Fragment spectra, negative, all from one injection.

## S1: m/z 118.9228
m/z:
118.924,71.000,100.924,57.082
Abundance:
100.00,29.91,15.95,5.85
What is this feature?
Reads as inorganic or metal-containing ion. This scan alone may not settle the call. Estimated probability 0.78. The spectrum may be mixed. Observed at 1451 s. CE 21.5.

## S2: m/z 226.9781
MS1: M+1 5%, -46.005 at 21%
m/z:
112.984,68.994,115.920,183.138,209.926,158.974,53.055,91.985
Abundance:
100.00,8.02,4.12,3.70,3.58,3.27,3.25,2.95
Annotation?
Reads as inorganic or metal-containing ion. This scan alone may not settle the call. Estimated probability 0.78. Observed at 1450 s. CE 21.5.

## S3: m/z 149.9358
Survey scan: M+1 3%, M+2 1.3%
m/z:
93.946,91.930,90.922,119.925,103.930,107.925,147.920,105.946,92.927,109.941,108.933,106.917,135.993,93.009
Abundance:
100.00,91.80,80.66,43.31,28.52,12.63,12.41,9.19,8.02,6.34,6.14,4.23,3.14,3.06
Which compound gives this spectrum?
Reads as inorganic or metal-containing ion. Estimated probability 0.80. Observed at 1451 s. CE 21.5.

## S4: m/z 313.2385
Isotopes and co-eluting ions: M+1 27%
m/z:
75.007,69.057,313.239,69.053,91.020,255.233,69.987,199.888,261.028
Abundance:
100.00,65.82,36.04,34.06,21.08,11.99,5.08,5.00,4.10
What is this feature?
C18H33O4-; most likely C18H34O4 as [M-H]-. No structure assigned. Some main peaks are unassigned, so the spectrum may be mixed. Observed at 1451 s. CE 21.5.

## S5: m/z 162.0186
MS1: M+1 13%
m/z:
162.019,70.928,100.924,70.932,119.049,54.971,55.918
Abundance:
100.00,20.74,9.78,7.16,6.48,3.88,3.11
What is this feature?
Reads as inorganic or metal-containing ion. Estimated probability 0.80. Observed at 1451 s. CE 21.5.

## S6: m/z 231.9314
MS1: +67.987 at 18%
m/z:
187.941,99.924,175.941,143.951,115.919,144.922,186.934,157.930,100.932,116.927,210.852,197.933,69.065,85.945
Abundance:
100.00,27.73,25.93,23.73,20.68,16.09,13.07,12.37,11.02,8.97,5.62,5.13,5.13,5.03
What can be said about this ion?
Reads as inorganic or metal-containing ion. Estimated probability 0.80. Observed at 1450 s. CE 21.5.

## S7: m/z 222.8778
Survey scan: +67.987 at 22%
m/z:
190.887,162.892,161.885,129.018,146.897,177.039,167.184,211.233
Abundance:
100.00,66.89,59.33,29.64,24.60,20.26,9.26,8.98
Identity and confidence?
Reads as inorganic or metal-containing ion. Estimated probability 0.80. Observed at 1450 s. CE 21.5.

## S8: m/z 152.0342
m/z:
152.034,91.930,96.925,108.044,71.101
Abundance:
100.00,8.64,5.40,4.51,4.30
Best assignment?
Reads as inorganic or metal-containing ion. This scan alone may not settle the call. Estimated probability 0.78. Observed at 1449 s. CE 21.5.

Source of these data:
Source: Solanum lycopersicum
MS platform: Thermo Q Exactive Plus Orbitrap
This injection: method: C30 reversed phase, negative mode; material: roots; strain: Moneymaker; treatment: hypoxia (48 h waterlogging); extract: isopropanol/chloroform/methanol lipid extraction; chromatography: Reversed phase; Thermo Accucore C30 (150 x 2.1mm,2.6um)
Study: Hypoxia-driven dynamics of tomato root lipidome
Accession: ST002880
